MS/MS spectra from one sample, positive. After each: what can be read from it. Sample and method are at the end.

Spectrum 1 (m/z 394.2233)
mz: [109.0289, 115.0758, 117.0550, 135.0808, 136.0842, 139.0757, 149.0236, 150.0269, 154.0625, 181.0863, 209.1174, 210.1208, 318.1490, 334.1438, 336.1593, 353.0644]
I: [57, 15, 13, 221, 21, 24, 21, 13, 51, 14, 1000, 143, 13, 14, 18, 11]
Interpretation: Likely Bisphenol A bis(2,3-dihydroxypropyl) ether, CC(C)(c1ccc(OCC(O)CO)cc1)c1ccc(OCC(O)CO)cc1 (C21H28O6, [M+NH4]+). Class: Benzene and substituted derivatives. tR 6.0 min.
Structure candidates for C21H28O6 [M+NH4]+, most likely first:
Bisphenol A bis(2,3-dihydroxypropyl) ether, CC(C)(c1ccc(OCC(O)CO)cc1)c1ccc(OCC(O)CO)cc1 0.89
not listed 0.11
Fragment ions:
209.1174: C12H17O3+ (piece *C(C)(C)c1ccc(OCC(O)CO)cc1)
135.0808: C9H11O+
109.0289: C6H5O2+

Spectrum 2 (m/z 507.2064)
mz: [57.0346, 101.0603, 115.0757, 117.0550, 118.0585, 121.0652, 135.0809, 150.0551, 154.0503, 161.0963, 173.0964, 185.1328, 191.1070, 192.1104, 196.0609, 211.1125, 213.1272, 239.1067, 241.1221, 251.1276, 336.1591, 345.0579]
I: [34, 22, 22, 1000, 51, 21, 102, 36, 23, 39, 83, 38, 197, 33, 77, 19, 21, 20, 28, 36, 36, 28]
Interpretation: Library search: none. No formula scored well. Low-mass fragments fit 135.0809 C9H11O+, 117.0550 C5H9O3+. tR 6.0 min.

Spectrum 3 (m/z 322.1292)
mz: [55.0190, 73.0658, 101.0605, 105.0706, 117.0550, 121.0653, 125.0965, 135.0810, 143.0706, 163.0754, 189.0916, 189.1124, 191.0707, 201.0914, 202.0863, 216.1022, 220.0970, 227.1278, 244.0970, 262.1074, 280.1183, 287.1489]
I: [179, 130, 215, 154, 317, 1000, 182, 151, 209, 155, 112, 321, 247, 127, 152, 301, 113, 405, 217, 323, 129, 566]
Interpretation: Tentative composition C16H20NO6+. This spectrum alone may not be enough to confirm it. tR 5.9 min.
Fragment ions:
280.1183: C14H18NO5+
262.1074: C14H16NO4+
244.0970: C14H14NO3+
220.0970: C12H14NO3+
216.1022: C13H14NO2+
202.0863: C12H12NO2+
201.0914: C13H13O2+
191.0707: C11H11O3+
189.0916: C12H13O2+
163.0754: C10H11O2+
143.0706: C7H11O3+
135.0810: C9H11O+
125.0965: C8H13O+
121.0653: C8H9O+
117.0550: C5H9O3+
105.0706: C8H9+
101.0605: C5H9O2+
73.0658: C4H9O+
55.0190: C3H3O+

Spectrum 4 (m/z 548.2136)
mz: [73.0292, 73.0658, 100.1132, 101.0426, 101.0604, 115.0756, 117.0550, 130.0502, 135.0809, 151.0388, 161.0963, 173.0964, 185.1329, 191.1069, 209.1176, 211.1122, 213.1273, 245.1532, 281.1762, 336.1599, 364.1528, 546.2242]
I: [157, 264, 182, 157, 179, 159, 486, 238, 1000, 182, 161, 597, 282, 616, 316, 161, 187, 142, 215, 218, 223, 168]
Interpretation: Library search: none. Ranked ion formulas (unconfirmed): C27H34NO11+ (88% of fragment height). Under C27H34NO11+: assigned ions: 336.1599 C21H22NO3+, 281.1762 C16H25O4+, 213.1273 C15H17O+, 211.1122 C15H15O+, 209.1176 C12H17O3+, 191.1069 C12H15O2+, 185.1329 C14H17+, 173.0964 C12H13O+, 161.0963 C11H13O+, 151.0388 C8H7O3+, 135.0809 C9H11O+, 117.0550 C5H9O3+, 115.0756 C6H11O2+, 101.0604 C5H9O2+, 73.0658 C4H9O+, 73.0292 C3H5O2+. tR 6.0 min.

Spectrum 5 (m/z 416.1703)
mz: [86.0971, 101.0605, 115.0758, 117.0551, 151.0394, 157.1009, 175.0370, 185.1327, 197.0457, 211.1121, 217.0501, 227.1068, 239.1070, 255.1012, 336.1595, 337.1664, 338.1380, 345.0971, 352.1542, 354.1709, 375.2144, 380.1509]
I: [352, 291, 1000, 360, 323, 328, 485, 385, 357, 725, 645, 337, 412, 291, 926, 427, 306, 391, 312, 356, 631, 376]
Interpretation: Reads as calcium adduct ion (CaC17H29N4O4Na+). tR 6.0 min.

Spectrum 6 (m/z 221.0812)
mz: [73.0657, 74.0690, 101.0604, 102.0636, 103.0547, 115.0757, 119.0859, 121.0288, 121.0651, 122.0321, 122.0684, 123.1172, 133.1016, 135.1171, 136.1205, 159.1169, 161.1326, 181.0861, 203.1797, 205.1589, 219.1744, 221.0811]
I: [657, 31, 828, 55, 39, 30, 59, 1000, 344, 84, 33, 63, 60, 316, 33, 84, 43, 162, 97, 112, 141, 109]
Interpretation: C12H13O4+; most likely C12H12O4 as [M+H]+. No structure assigned. tR 6.0 min.
Fragment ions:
221.0811: precursor
133.1016: C10H13+
121.0651: C8H9O+
121.0288: C7H5O2+
119.0859: C9H11+
101.0604: C5H9O2+
73.0657: C4H9O+

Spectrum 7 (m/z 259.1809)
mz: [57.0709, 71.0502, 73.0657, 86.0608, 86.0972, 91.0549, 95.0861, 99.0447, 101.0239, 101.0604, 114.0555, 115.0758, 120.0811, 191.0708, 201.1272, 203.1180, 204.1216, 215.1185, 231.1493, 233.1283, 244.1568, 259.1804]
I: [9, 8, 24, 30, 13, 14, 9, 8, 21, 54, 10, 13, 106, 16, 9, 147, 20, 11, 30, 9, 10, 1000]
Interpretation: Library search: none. No formula scored well. Losses from the precursor: C4H8 to 203.1180. Low-mass fragments fit 120.0811 C8H10N+, 95.0861 C7H11+, 91.0549 C7H7+, 86.0972 C5H12N+, 86.0608 C4H8NO+, 73.0657 C4H9O+. Commonly read as 120.0811 (phenylalanine immonium), though other structures fit. tR 6.0 min.

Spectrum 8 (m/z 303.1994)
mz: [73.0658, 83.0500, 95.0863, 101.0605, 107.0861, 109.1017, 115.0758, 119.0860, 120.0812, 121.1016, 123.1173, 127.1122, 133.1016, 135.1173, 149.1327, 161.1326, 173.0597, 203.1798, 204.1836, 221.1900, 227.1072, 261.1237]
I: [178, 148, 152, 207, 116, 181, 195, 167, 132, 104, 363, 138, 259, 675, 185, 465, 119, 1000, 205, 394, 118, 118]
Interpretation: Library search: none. Ranked ion formulas (unconfirmed): C16H31O3S+ (81% of fragment height). Low-mass fragments fit 127.1122 C8H15O+, 123.1173 C9H15+, 115.0758 C6H11O2+, 109.1017 C8H13+, 101.0605 C5H9O2+, 95.0863 C7H11+, 83.0500 C5H7O+, 73.0658 C4H9O+. tR 6.0 min.

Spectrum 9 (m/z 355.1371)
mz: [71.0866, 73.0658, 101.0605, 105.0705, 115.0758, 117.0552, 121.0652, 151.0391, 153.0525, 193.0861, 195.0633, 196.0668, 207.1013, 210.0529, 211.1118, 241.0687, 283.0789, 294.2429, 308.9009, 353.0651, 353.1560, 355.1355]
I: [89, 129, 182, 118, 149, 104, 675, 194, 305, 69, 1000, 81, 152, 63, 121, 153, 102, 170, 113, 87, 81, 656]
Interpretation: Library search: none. Ranked ion formulas (unconfirmed): C15H24NaO8+ (68% of fragment height). Low-mass fragments fit 121.0652 C8H9O+, 117.0552 C5H9O3+, 115.0758 C6H11O2+, 105.0705 C8H9+, 101.0605 C5H9O2+, 73.0658 C4H9O+. tR 6.0 min.

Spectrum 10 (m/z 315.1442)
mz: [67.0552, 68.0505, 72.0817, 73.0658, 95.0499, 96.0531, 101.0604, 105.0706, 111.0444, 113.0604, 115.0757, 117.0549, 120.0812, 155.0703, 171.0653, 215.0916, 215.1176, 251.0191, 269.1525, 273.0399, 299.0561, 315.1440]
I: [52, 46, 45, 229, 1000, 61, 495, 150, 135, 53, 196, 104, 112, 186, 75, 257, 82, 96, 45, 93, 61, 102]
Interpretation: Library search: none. Ranked ion formulas (unconfirmed): C15H23O7+ (71% of fragment height). Top candidate: [M+H]+ of C15H22O7. Under C15H23O7+: assigned ions: 215.0916 C10H15O5+, 171.0653 C8H11O4+, 155.0703 C8H11O3+, 117.0549 C5H9O3+, 115.0757 C6H11O2+, 113.0604 C6H9O2+, 111.0444 C6H7O2+, 105.0706 C8H9+, 101.0604 C5H9O2+, 95.0499 C6H7O+, 73.0658 C4H9O+, 67.0552 C5H7+. tR 6.0 min.

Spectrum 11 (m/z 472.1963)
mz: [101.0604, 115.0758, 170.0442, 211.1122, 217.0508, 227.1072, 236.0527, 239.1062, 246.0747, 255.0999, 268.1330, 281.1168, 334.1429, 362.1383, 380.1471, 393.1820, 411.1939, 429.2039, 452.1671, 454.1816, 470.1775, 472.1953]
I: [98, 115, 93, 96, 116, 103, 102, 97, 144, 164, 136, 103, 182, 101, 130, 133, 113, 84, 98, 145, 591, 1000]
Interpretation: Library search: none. No formula scored well. Low-mass fragments fit 115.0758 C6H11O2+, 101.0604 C5H9O2+. tR 6.0 min.

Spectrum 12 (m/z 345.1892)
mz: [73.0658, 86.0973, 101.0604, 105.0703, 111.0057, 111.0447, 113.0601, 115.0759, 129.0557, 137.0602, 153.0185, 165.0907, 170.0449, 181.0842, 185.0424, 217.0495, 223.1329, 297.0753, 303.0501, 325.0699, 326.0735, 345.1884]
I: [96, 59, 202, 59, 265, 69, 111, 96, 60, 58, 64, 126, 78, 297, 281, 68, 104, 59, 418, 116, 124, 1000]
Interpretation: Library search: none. No formula scored well. Low-mass fragments fit 129.0557 C6H9O3+, 115.0759 C6H11O2+, 113.0601 C6H9O2+, 111.0447 C6H7O2+, 105.0703 C8H9+, 101.0604 C5H9O2+, 86.0973 C5H12N+, 73.0658 C4H9O+. tR 6.0 min.

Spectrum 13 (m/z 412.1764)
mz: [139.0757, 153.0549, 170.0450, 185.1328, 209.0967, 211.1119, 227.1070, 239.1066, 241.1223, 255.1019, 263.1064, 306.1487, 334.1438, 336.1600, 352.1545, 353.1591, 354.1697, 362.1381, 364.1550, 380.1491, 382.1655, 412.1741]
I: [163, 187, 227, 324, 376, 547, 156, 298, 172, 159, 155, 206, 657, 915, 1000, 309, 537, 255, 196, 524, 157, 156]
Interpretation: Reads as metal adduct ion. tR 6.0 min.

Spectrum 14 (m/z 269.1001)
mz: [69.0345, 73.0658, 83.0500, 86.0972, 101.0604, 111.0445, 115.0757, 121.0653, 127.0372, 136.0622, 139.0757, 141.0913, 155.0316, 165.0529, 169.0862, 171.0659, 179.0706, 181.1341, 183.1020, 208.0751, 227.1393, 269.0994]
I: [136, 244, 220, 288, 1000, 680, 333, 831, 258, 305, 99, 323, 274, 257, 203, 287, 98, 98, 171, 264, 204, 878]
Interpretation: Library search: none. Ranked ion formulas (unconfirmed): C9H13N6O4+ (80% of fragment height). Low-mass fragments fit 136.0622 C5H6N5+, 115.0757 C6H11O2+, 111.0445 C6H7O2+, 101.0604 C5H9O2+, 86.0972 C5H12N+, 83.0500 C5H7O+, 73.0658 C4H9O+, 69.0345 C4H5O+. Commonly read as 136.0622 (protonated adenine), 86.0972 (leucine or isoleucine immonium), though other structures fit. tR 6.0 min.

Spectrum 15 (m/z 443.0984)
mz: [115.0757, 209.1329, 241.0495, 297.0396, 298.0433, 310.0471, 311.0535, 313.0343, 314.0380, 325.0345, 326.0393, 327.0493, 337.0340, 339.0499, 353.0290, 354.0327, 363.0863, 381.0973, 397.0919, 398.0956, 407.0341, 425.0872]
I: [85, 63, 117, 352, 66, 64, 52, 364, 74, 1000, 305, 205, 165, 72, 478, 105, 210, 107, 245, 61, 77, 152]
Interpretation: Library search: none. Ranked ion formulas (unconfirmed): C20H19ClF3N2O4+ (93% of fragment height); C24H16FN4O2S+ (93% of fragment height); C14H23N2O12S+ (93% of fragment height). Low-mass fragments fit 115.0757 C6H11O2+. tR 6.0 min.

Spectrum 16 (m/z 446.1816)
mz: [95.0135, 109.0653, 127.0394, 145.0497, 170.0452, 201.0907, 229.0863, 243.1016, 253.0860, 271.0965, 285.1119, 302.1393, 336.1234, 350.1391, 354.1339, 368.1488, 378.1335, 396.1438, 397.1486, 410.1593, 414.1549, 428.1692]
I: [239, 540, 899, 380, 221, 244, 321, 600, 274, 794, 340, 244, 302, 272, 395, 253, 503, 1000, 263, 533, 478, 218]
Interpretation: Tentative composition C23H28NO8+. tR 6.0 min.
Fragment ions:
414.1549: C22H24NO7+
396.1438: C22H22NO6+
378.1335: C22H20NO5+
368.1488: C18H24O8+•
354.1339: C20H20NO5+
350.1391: C21H20NO4+
336.1234: C20H18NO4+
302.1393: C17H20NO4+
285.1119: C17H17O4+
271.0965: C16H15O4+
253.0860: C16H13O3+
243.1016: C15H15O3+
229.0863: C14H13O3+
170.0452: C7H8NO4+
145.0497: C6H9O4+
127.0394: C6H7O3+
109.0653: C7H9O+
95.0135: C5H3O2+

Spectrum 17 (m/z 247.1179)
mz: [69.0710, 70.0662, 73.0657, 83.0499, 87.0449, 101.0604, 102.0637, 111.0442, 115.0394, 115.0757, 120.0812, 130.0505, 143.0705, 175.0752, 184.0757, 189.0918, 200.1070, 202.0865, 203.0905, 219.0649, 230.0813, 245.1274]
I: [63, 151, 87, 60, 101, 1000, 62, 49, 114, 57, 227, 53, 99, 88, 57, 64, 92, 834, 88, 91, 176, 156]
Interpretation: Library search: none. Ranked ion formulas (unconfirmed): C12H15N4O2+ (72% of fragment height). Losses from the precursor: C6H10O4 to 101.0604. Low-mass fragments fit 120.0812 C8H10N+, 115.0757 C6H11O2+, 115.0394 C5H7O3+, 101.0604 C5H9O2+, 87.0449 C4H7O2+, 83.0499 C5H7O+, 73.0657 C4H9O+, 70.0662 C4H8N+. Commonly read as 120.0812 (phenylalanine immonium), 70.0662 (proline immonium), though other structures fit. tR 6.0 min.

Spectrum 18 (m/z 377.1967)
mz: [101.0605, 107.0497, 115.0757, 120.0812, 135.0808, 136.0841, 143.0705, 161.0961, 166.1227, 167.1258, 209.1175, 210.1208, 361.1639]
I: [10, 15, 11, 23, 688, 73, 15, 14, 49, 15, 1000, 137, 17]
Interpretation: Likely Bisphenol A bis(2,3-dihydroxypropyl) ether, CC(C)(c1ccc(OCC(O)CO)cc1)c1ccc(OCC(O)CO)cc1 (C21H28O6, [M+H]+). Class: Benzene and substituted derivatives. tR 6.0 min.
Structure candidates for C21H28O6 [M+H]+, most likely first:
Bisphenol A bis(2,3-dihydroxypropyl) ether, CC(C)(c1ccc(OCC(O)CO)cc1)c1ccc(OCC(O)CO)cc1 0.84
not listed 0.16
Fragment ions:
209.1175: C12H17O3+ (piece *C(C)(C)c1ccc(OCC(O)CO)cc1)
135.0808: C9H11O+

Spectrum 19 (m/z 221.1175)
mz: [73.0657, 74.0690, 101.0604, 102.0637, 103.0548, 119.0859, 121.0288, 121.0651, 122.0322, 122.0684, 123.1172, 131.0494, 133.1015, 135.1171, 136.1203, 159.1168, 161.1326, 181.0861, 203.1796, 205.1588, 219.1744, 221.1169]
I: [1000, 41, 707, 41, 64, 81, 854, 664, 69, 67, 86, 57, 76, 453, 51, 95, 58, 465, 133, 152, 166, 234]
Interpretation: Tentative composition C13H17O3+. This spectrum alone may not be enough to confirm it. tR 6.0 min.
Fragment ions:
221.1169: precursor
181.0861: C10H13O3+
159.1168: C12H15+
135.1171: C10H15+
133.1015: C10H13+
131.0494: C9H7O+
123.1172: C9H15+
121.0651: C8H9O+
121.0288: C7H5O2+
119.0859: C9H11+
103.0548: C8H7+
101.0604: C5H9O2+
73.0657: C4H9O+

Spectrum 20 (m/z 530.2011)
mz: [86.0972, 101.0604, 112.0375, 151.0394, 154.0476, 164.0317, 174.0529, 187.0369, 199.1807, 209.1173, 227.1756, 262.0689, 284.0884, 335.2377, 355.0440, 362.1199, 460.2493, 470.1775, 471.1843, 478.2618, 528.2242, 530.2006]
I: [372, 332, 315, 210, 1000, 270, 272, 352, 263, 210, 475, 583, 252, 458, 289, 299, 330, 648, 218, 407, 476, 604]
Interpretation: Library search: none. No formula scored well. Low-mass fragments fit 101.0604 C5H9O2+, 86.0972 C5H12N+. Commonly read as 86.0972 (leucine or isoleucine immonium), though other structures fit. tR 6.0 min.

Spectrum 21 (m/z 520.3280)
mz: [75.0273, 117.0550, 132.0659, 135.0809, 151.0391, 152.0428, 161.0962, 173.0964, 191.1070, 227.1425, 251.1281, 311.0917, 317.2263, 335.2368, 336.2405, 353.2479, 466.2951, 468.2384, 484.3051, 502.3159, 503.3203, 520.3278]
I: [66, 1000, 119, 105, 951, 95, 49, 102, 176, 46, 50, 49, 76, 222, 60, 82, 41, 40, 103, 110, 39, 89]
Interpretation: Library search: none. No formula scored well. Low-mass fragments fit 135.0809 C9H11O+, 132.0659 C5H10NO3+, 117.0550 C5H9O3+. tR 6.0 min.

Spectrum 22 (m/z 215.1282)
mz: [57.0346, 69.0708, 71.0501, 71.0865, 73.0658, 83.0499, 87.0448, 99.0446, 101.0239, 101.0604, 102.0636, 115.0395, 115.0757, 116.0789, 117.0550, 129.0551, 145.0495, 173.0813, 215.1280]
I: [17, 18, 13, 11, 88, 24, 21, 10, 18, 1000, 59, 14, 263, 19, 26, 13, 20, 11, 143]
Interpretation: Tentative composition C11H19O4+. tR 6.0 min.
Fragment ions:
215.1280: precursor
115.0757: C6H11O2+
101.0604: C5H9O2+
73.0658: C4H9O+

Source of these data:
Organism: Fusarium fujikuroi
Mass spectrometer: Q Exactive
This injection: treatment: conditioned medium of R. solanacearum ΔrmyA mutant (no ralsolamycin); medium: low-nitrogen ICI medium (6 mM NH4NO3); material: culture extract
Data set: Fusarium
